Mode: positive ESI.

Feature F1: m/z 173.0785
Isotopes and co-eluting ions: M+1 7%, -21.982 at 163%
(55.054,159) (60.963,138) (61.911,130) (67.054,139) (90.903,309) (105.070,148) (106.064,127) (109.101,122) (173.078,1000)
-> Tentative composition C6H14NaO4+. This scan alone may not settle the call. It comes off at 12.0 min. Collision energy 35.

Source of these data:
Sample origin: Homo sapiens
MS platform: Thermo Orbitrap Fusion Lumos Tribrid
This injection: material: bone marrow serum; treatment: CD19 CAR T cell therapy; method: HILIC positive; clinical group: leukemia, long-term responder to CD19 CAR T therapy; time: day 28 after CAR T infusion; outcome: Long-term responders
Study: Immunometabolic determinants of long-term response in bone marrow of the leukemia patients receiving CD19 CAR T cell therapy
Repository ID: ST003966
